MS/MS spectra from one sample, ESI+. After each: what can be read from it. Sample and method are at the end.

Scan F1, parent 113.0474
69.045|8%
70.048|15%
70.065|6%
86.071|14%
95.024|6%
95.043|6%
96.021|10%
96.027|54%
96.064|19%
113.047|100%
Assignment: Precursor loses NH3 to 96.021. By mass alone: 69.045 C3H5N2+. No formula scored well. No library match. Retention time: 1.8 min.

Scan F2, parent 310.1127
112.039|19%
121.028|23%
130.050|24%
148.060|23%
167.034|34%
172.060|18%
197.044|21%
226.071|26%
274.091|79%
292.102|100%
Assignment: [M+H]+ of C11H19NO9; best candidate, uncertain: N-acetylneuraminate, CC(=O)NC1C(O)CC(O)(C(=O)O)OC1C(O)C(O)CO. Likely class: Organooxygen compounds. Retention time: 1.8 min.
Peak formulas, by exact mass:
  m/z 112.039 C5H6NO2+ (loss of C6H14O7)
  m/z 121.028 C7H5O2+ (loss of C4H15NO7)
  m/z 130.050 C5H8NO3+ (loss of C6H12O6)
  m/z 148.060 C5H10NO4+ (loss of C6H10O5)
  m/z 167.034 C8H7O4+ (loss of C3H13NO5)
  m/z 172.060 C7H10NO4+ (loss of C4H10O5)
  m/z 197.044 C9H9O5+ (loss of C2H11NO4)
  m/z 226.071 C10H12NO5+ (loss of CH8O4)
  m/z 274.091 C11H16NO7+ (loss of 2 H2O)
  m/z 292.102 C11H18NO8+ (loss of H2O)
Candidates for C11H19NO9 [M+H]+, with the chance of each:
  N-acetylneuraminate, CC(=O)NC1C(O)CC(O)(C(=O)O)OC1C(O)C(O)CO: 51%
  Aceneuramic acid, CC(=O)NC(C(O)CC(=O)C(=O)O)C(O)C(O)C(O)CO: 10%
  CC(=O)NC1C(O)CC(O)(C(=O)O)OC(CO)C(O)C1O: 4%
  CC(=O)NC1C(C(=O)O)OC(C(O)C(O)CO)C(O)C1O: 3%
  not listed: 32%

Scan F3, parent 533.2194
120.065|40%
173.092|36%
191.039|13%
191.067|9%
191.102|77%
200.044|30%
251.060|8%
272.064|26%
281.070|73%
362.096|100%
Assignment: By mass alone: 173.092 C7H13N2O3+, 120.065 C4H10NO3+. No formula scored well. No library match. Retention time: 1.8 min.

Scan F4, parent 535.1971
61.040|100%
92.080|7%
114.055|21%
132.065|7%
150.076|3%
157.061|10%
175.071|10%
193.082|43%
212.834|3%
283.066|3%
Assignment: By mass alone: 157.061 C6H9N2O3+, 132.065 C5H10NO3+, 114.055 C5H8NO2+. Ranked ion formulas (unconfirmed): C18H35N2O16+ (score 0.29, explains 73%). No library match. Retention time: 1.8 min.

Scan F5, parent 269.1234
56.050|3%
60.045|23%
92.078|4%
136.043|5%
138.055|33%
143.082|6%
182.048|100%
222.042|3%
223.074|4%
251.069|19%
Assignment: By mass alone: 143.082 C6H11N2O2+, 138.055 C7H8NO2+, 60.045 C2H6NO+. No formula scored well. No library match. Retention time: 1.8 min.

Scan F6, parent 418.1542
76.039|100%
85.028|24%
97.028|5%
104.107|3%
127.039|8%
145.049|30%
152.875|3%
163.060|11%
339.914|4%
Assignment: Ranked ion formulas (unconfirmed): C14H28NO13+ (score 0.87, explains 89%). If C14H28NO13+: assigned ions: 163.060 C6H11O5+, 145.049 C6H9O4+, 127.039 C6H7O3+, 97.028 C5H5O2+, 85.028 C4H5O2+. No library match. Retention time: 1.9 min.

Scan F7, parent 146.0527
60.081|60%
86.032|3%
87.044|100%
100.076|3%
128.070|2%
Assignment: Ion formula probably C6H9O4+. What was isolated is the M+1 isotope of that ion. Retention time: 1.9 min.

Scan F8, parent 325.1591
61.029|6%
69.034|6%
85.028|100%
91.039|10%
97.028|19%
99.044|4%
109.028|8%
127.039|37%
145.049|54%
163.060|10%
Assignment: Likely formula C12H24N2O8 ([M+H]+, ion C12H25N2O8+). This scan alone may not settle the call. Retention time: 1.9 min.
Peak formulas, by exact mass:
  m/z 61.029 C2H5O2+
  m/z 69.034 C4H5O+
  m/z 85.028 C4H5O2+
  m/z 91.039 C3H7O3+
  m/z 97.028 C5H5O2+
  m/z 109.028 C6H5O2+
  m/z 127.039 C6H7O3+ (loss of C6H18N2O5)
  m/z 145.049 C6H9O4+ (loss of C6H16N2O4)
  m/z 163.060 C6H11O5+ (loss of C6H14N2O3)
Candidates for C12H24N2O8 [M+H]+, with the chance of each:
  NC(CCCCNC(=O)C(O)C(O)C(O)C(O)CO)C(=O)O: 29%
  NCCCCC(NC(=O)C(O)C(O)C(O)C(O)CO)C(=O)O: 9%
  NCCCCC(N)C(=O)OCC(O)C(O)C(O)C(O)C(=O)O: 6%
  NCCCCC(NC1(O)OC(CO)C(O)C(O)C1O)C(=O)O: 5%
  NCCCCC(N)(C(=O)O)C1(O)OC(CO)C(O)C(O)C1O: 3%
  not listed: 48%

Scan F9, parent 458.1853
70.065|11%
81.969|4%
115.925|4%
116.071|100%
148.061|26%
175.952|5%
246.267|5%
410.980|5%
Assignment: Ion formula probably C17H32NO13+. Retention time: 2.0 min.
Peak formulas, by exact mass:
  m/z 70.065 C4H8N+
  m/z 116.071 C5H10NO2+
  m/z 148.061 C5H10NO4+
Candidates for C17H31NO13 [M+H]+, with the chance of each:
  CC(C)(OCC1OC(OC2OC(CO)C(O)C(O)C2O)C(O)C(O)C1O)C(N)C(=O)O: 42%
  not listed: 58%

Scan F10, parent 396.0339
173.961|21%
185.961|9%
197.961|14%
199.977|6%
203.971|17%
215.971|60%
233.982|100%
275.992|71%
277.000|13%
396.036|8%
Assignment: Likely inorganic or metal-containing ion. Retention time: 2.0 min.

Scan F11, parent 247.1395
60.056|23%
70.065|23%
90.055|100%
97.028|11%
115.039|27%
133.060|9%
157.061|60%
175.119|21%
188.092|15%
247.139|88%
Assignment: Likely formula C9H18N4O4 ([M+H]+, ion C9H19N4O4+). Likely class: Carboxylic acids and derivatives. Retention time: 2.0 min.
Peak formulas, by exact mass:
  m/z 70.065 C4H8N+ (loss of C5H11N3O4)
  m/z 90.055 C3H8NO2+ (loss of C6H11N3O2)
  m/z 97.028 C5H5O2+ (loss of C4H14N4O2)
  m/z 115.039 C5H7O3+ (loss of C4H12N4O)
  m/z 133.060 C4H9N2O3+ (loss of C5H10N2O)
  m/z 157.061 C6H9N2O3+ (loss of C3H10N2O)
  m/z 175.119 C6H15N4O2+ (loss of C3H4O2)
  m/z 188.092 C8H14NO4+ (loss of CH5N3)
  m/z 247.139 precursor
Candidates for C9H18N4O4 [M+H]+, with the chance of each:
  Octopine, CC(NC(CCCNC(=N)N)C(=O)O)C(=O)O: 6%
  N-omega-carboxyethyl-arginine, CC(NC(N)=NCCCC(N)C(=O)O)C(=O)O: 4%
  not listed: 90%

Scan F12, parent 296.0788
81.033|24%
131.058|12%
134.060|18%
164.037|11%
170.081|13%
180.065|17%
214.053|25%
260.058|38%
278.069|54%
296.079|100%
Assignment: Ion formula probably C10H18NO7S+. This ion alone may not settle the call. Retention time: 2.0 min.
Peak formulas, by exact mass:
  m/z 81.033 C5H5O+
  m/z 134.060 C8H8NO+ (loss of C2H10O6S)
  m/z 164.037 C5H10NO3S+ (loss of C5H8O4)
  m/z 170.081 C8H12NO3+ (loss of C2H6O4S)
  m/z 180.065 C9H10NO3+ (loss of CH8O4S)
  m/z 214.053 C9H12NO3S+ (loss of CH6O4)
  m/z 260.058 C10H14NO5S+ (loss of 2 H2O)
  m/z 278.069 C10H16NO6S+ (loss of H2O)
  m/z 296.079 precursor

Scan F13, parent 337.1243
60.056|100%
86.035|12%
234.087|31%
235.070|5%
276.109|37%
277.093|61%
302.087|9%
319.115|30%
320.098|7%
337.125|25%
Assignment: Precursor loses H2O to 319.115. No formula scored well. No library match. Retention time: 2.0 min.

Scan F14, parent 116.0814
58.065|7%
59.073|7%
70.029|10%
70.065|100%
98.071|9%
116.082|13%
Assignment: Ion formula C4H10N3O+; adduct and structure open. Retention time: 2.0 min.

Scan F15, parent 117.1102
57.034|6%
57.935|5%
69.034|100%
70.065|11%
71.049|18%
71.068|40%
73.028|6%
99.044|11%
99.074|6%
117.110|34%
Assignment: Ion formula C6H14NO+; adduct and structure open. What was isolated is the M+1 isotope of that ion. Retention time: 2.0 min.

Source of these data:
Organism or sample type: Homo sapiens
Material: vaginal fluid
Method: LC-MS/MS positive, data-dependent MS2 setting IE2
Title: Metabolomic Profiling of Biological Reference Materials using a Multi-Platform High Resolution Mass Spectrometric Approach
Tags: Metabolomics, Biofluid
Repository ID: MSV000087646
